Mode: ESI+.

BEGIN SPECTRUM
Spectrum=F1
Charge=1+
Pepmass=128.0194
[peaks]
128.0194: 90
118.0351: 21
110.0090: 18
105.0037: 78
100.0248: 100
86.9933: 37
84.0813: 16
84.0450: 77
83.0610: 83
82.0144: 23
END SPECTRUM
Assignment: Likely magnesium adduct ion: MgC3H6NO3+. This scan alone may not settle the call. Estimated probability 0.90. Eluted at 0.2 min.

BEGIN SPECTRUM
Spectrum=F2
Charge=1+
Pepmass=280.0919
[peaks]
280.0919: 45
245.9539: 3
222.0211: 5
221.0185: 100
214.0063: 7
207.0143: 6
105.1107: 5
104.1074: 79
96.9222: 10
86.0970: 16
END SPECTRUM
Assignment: [M+Na]+ of C8H20NO6P; best candidate, uncertain: Glycero-3-phosphocholine, C[N+](C)(C)CCOP(=O)([O-])OCC(O)CO. Class: Glycerophospholipids. This scan alone may not settle the call. Estimated probability 0.62. Eluted at 0.2 min.
Chance of each structure for C8H20NO6P [M+Na]+: Glycero-3-phosphocholine, C[N+](C)(C)CCOP(=O)([O-])OCC(O)CO 0.62; beta-glycerylphosphocholine, C[N+](C)(C)CCOP(=O)([O-])OC(CO)CO 0.08; other 0.30
Assigned peaks: 86.0970 C5H12N+; 104.1074 C5H14NO+; 221.0185 C5H11NaO6P+ loss of C3H9N; 280.0919 C8H20NNaO6P+ (precursor)

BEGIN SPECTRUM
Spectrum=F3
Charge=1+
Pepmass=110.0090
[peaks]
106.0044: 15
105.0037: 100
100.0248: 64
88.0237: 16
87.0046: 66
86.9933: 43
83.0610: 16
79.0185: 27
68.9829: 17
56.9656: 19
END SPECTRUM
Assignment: Likely magnesium adduct ion: MgC3H4NO2+. Estimated probability 0.88. Eluted at 0.2 min.

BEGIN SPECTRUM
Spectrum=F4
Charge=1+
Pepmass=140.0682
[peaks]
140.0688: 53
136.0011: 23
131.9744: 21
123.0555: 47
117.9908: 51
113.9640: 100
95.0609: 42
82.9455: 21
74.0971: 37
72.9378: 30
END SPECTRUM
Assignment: Likely inorganic or metal-containing ion. This scan alone may not settle the call. Estimated probability 0.78. Eluted at 0.2 min.

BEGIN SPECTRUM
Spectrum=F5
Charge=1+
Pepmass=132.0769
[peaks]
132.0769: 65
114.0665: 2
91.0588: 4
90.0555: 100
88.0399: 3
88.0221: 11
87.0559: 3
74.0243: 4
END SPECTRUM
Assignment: [M+H]+ of C4H9N3O2; best candidate, uncertain: Creatine, CN(CC(=O)O)C(=N)N. Class: Carboxylic acids and derivatives. Estimated probability 0.67. Eluted at 0.3 min.
Chance of each structure for C4H9N3O2 [M+H]+: Creatine, CN(CC(=O)O)C(=N)N 0.67; other 0.33
Assigned peaks: 74.0243 C2H4NO2+ loss of C2H6N2; 90.0555 C3H8NO2+ loss of CH2N2; 132.0769 C4H10N3O2+ (precursor)

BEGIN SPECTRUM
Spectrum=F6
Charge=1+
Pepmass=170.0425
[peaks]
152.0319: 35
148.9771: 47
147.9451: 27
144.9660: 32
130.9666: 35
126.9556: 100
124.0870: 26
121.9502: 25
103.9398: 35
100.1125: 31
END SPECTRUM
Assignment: Likely formula C5H9NO4 ([M+Na]+, ion C5H9NNaO4+). Some main peaks are unassigned, so the spectrum may be mixed. Eluted at 0.3 min.

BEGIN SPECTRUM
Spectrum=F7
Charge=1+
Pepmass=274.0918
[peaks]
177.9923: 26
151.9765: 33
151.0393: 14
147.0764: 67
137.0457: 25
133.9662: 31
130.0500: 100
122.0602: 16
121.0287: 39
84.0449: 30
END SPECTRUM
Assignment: Likely formula C11H17NO8 ([M+H-H2O]+, ion C11H16NO7+). This scan alone may not settle the call. Estimated probability 0.71. Eluted at 0.3 min.
Chance of each structure: 5-N-Acetyl-2-deoxy-2,3-didehydro-neuraminic acid, CC(=O)NC1C(O)C=C(C(=O)O)OC1C(O)C(O)CO as [M+H-H2O]+ 0.23; N-acetylneuraminate, CC(=O)NC1C(O)CC(O)(C(=O)O)OC1C(O)C(O)CO as [M+H-2H2O]+ 0.18; other 0.59
Assigned peaks: 84.0449 C4H6NO+; 121.0287 C7H5O2+; 122.0602 C7H8NO+; 130.0500 C5H8NO3+; 137.0457 C4H9O5+; 151.0393 C8H7O3+

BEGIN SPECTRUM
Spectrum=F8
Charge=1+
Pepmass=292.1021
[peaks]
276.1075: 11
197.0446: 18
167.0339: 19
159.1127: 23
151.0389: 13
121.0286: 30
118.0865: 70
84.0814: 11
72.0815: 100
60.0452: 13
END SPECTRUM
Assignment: Ion formula probably C11H18NO8+. This scan alone may not settle the call. Estimated probability 0.90. Eluted at 0.3 min.
Chance of each structure: N-acetylneuraminate, CC(=O)NC1C(O)CC(O)(C(=O)O)OC1C(O)C(O)CO as [M+H-H2O]+ 0.23; 5-N-Acetyl-2-deoxy-2,3-didehydro-neuraminic acid, CC(=O)NC1C(O)C=C(C(=O)O)OC1C(O)C(O)CO as [M+H]+ 0.20; CC(=O)NC1C2CC(O)(OC1C(O)C(O)CO)C(=O)O2 as [M+H]+ 0.05; CC(=O)NC1C=C(C(=O)O)OC(C(O)C(O)CO)C1O as [M+H]+ 0.03; N-acetyl-2,7-anhydro-alpha-neuraminic acid, CC(=O)NC1C(O)CC2(C(=O)O)OC(C(O)CO)C1O2 as [M+H]+ 0.03; other 0.46
Assigned peaks: 60.0452 C2H6NO+; 72.0815 C4H10N+; 84.0814 C5H10N+; 118.0865 C5H12NO2+; 121.0286 C7H5O2+; 151.0389 C8H7O3+; 167.0339 C8H7O4+; 197.0446 C9H9O5+ loss of C2H9NO3

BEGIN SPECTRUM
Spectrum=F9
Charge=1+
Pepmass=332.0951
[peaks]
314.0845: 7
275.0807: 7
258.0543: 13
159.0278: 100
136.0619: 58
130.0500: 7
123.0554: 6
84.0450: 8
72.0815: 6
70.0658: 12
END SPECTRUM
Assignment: Likely formula C11H19NO9 ([M+Na]+, ion C11H19NNaO9+). This scan alone may not settle the call. Estimated probability 0.92. Eluted at 0.3 min.
Chance of each structure for C11H19NO9 [M+Na]+: N-acetylneuraminate, CC(=O)NC1C(O)CC(O)(C(=O)O)OC1C(O)C(O)CO 0.26; Aceneuramic acid, CC(=O)NC(C(O)CC(=O)C(=O)O)C(O)C(O)C(O)CO 0.06; CC(=O)NC1CC(O)(C(=O)O)OC(C(O)C(O)CO)C1O 0.03; CC(=O)NC1C(O)CC(O)(C(=O)O)OC(C(O)CO)C1O 0.03; other 0.62
Assigned peaks: 70.0658 C4H8N+; 72.0815 C4H10N+; 84.0450 C4H6NO+; 130.0500 C5H8NO3+; 159.0278 C4H8NaO5+

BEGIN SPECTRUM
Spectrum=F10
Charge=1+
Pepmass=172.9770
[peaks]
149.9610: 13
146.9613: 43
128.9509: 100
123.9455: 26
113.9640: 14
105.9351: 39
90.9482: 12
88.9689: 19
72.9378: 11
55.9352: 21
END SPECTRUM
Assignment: Likely inorganic or metal-containing ion. Estimated probability 0.80. Eluted at 0.3 min.

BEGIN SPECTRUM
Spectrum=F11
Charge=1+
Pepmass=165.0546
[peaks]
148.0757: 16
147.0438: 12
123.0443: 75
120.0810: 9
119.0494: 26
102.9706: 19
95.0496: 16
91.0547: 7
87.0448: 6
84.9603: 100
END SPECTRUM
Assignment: Ion formula C9H9O3+; adduct and structure open. Eluted at 0.4 min.

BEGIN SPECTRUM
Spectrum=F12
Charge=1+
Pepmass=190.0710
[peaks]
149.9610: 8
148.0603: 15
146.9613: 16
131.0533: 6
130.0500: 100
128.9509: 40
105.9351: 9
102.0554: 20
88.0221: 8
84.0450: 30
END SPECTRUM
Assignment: Likely formula C7H11NO5 ([M+H]+, ion C7H12NO5+). This scan alone may not settle the call. Estimated probability 0.92. Eluted at 0.4 min.
Chance of each structure for C7H11NO5 [M+H]+: N-acetyl-dl-glutamic acid, CC(=O)NC(CCC(=O)O)C(=O)O 0.13; other 0.87
Assigned peaks: 84.0450 C4H6NO+; 102.0554 C4H8NO2+ loss of C3H4O3; 130.0500 C5H8NO3+ loss of C2H4O2; 148.0603 C5H10NO4+ loss of C2H2O

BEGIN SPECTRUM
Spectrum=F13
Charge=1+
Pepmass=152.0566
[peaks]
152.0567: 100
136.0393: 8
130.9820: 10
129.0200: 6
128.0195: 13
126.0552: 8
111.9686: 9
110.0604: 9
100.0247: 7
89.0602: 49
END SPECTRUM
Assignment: Ion formula probably C5H6N5O+. Eluted at 0.4 min.

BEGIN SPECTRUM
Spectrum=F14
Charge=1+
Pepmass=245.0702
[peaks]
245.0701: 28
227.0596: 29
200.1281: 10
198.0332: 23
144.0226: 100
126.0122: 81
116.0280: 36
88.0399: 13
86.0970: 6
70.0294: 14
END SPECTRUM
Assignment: Ion formula probably C8H13N4O3S+. Estimated probability 0.53. Eluted at 0.4 min.
Assigned peaks: 70.0294 C3H4NO+; 86.0970 C5H12N+; 88.0399 C3H6NO2+; 116.0280 C3H6N3S+; 126.0122 C4H4N3S+; 144.0226 C4H6N3OS+; 198.0332 C7H8N3O2S+ loss of CH5NO; 227.0596 C8H11N4O2S+ loss of H2O; 245.0701 C8H13N4O3S+ (precursor)

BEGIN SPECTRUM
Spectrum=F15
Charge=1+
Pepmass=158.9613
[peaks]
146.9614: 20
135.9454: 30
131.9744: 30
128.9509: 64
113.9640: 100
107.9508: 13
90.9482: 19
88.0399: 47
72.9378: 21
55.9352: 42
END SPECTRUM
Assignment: Likely inorganic or metal-containing ion. Estimated probability 0.80. Eluted at 0.4 min.

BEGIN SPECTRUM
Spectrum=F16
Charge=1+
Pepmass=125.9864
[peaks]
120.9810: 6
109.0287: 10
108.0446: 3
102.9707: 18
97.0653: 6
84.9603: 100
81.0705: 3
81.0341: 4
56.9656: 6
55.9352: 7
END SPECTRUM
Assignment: Likely calcium adduct ion: CaC3H4NO2+. Estimated probability 0.65. Eluted at 0.4 min.

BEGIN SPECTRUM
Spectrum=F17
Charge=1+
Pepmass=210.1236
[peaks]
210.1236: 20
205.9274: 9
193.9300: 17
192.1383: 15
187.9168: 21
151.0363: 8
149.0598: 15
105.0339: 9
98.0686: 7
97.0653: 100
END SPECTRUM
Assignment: Ion formula probably C10H16N3O2+. Estimated probability 0.81. Eluted at 0.4 min.
Assigned peaks: 97.0653 C6H9O+; 105.0339 C7H5O+; 149.0598 C9H9O2+ loss of CH7N3; 210.1236 C10H16N3O2+ (precursor)

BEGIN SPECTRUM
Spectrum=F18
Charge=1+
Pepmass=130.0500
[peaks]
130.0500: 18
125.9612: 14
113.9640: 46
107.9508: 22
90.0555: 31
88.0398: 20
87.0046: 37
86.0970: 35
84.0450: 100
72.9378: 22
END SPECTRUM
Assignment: Likely formula C5H7NO3 ([M+H]+, ion C5H8NO3+). Some main peaks are unassigned, so the spectrum may be mixed. Eluted at 0.4 min.

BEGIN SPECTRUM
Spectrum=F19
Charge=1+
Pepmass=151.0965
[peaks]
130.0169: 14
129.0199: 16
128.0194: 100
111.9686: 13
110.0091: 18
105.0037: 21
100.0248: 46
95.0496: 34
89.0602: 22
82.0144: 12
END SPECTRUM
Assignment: Ion formula C6H15O4+; adduct and structure open. Some main peaks are unassigned, so the spectrum may be mixed. Eluted at 0.4 min.

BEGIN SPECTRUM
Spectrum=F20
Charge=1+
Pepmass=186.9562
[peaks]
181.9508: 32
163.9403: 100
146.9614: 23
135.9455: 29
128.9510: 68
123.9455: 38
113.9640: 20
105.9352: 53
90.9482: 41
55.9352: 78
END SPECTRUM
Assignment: Likely inorganic or metal-containing ion. Estimated probability 0.80. Eluted at 0.4 min.

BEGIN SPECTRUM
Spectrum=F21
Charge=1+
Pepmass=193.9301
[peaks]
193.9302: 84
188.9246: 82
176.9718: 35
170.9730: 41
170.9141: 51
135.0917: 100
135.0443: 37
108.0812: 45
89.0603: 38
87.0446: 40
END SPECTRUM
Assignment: Likely iron adduct ion: FeC3H5NO3Cl+. This scan alone may not settle the call. Estimated probability 0.90. Eluted at 0.4 min.

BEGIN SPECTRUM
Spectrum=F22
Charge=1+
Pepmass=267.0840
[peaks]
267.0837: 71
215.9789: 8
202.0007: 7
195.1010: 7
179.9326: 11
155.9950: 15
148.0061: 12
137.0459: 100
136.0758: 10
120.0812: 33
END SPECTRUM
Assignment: Low-mass fragments fit 137.0459 C5H5N4O+, 136.0758 C8H10NO+, 120.0812 C8H10N+. Commonly read as 120.0812 (phenylalanine immonium), though other structures fit. Formula candidates: C9H11N6O4+, score 0.16. Eluted at 0.4 min.

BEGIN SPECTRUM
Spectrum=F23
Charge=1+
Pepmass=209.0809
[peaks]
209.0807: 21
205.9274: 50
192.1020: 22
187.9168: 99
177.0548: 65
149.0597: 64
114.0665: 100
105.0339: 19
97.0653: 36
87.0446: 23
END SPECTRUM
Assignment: Neutral losses: CH4O to 177.0548, C2H4O2 to 149.0597. Low-mass fragments fit 114.0665 C4H8N3O+, 97.0653 C6H9O+, 87.0446 C4H7O2+. Eluted at 0.4 min.

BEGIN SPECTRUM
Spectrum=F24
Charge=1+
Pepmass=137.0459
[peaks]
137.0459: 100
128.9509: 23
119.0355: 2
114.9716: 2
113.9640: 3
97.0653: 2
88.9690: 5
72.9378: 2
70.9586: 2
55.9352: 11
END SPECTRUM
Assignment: Ion formula probably C5H5N4O+. This scan alone may not settle the call. Eluted at 0.5 min.

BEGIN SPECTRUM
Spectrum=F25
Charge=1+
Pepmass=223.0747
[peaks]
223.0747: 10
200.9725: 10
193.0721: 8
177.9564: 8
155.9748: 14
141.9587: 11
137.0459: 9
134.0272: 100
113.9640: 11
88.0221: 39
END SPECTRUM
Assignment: Likely Cystathionine, NC(CCSCC(N)C(=O)O)C(=O)O (C7H14N2O4S, [M+H]+). Class: Carboxylic acids and derivatives. Estimated probability 0.76. Eluted at 0.5 min.
Chance of each structure for C7H14N2O4S [M+H]+: Cystathionine, NC(CCSCC(N)C(=O)O)C(=O)O 0.76; other 0.24
Assigned peaks: 88.0221 C3H6NS+; 113.9640 C3NO2S+; 134.0272 C4H8NO2S+ loss of C3H7NO2; 223.0747 C7H15N2O4S+ (precursor)

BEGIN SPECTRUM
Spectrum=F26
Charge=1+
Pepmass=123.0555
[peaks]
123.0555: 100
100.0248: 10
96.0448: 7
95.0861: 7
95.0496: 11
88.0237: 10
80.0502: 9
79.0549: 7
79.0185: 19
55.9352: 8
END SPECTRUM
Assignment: Likely Nicotinamide, NC(=O)c1cccnc1 (C6H6N2O, [M+H]+). Eluted at 0.5 min.

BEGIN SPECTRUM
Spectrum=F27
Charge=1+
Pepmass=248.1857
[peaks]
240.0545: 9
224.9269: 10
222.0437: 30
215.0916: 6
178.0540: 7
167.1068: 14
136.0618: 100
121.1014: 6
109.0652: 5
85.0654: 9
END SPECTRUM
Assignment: Ion formula probably C12H26NO4+. This scan alone may not settle the call. Eluted at 0.5 min.

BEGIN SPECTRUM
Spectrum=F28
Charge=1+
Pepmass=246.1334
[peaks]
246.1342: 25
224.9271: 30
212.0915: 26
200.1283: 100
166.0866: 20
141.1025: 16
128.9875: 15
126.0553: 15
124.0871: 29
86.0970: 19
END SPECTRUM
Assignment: Ion formula probably C11H20NO5+. Class: Carboxylic acids and derivatives. Estimated probability 0.59. Eluted at 0.5 min.
Assigned peaks: 86.0970 C5H12N+; 126.0553 C6H8NO2+; 166.0866 C9H12NO2+ loss of C2H8O3; 200.1283 C10H18NO3+ loss of CH2O2; 212.0915 C10H14NO4+ loss of CH6O; 246.1342 C11H20NO5+ (precursor)

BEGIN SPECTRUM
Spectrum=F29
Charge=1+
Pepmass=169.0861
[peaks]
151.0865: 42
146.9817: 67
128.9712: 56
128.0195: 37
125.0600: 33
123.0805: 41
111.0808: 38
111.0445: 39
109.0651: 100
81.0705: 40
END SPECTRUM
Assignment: Neutral losses: CH2O2 to 123.0805, C2H4O2 to 109.0651. Low-mass fragments fit 125.0600 C7H9O2+, 123.0805 C8H11O+, 111.0808 C7H11O+, 111.0445 C6H7O2+, 109.0651 C7H9O+, 81.0705 C6H9+. Eluted at 0.5 min.

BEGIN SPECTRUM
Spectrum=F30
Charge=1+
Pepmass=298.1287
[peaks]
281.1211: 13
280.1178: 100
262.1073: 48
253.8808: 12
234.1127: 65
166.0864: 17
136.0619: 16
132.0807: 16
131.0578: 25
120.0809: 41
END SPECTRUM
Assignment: Likely formula C14H19NO6 ([M+H]+, ion C14H20NO6+). Class: Carboxylic acids and derivatives. Estimated probability 0.95. Eluted at 0.5 min.
Chance of each structure for C14H19NO6 [M+H]+: O=C(O)C(Cc1ccccc1)NCC1(O)OCC(O)C1O 0.24; O=C(O)C(Cc1ccccc1)NCC(=O)C(O)C(O)CO 0.19; other 0.57
Assigned peaks: 120.0809 C8H10N+; 132.0807 C9H10N+; 166.0864 C9H12NO2+; 234.1127 C13H16NO3+ loss of CH2O2 + H2O; 262.1073 C14H16NO4+ loss of 2 H2O

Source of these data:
Source: Homo sapiens
Acquired on: Q Exactive
Study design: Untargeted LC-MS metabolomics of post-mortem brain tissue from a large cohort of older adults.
Material: brain tissue
Title: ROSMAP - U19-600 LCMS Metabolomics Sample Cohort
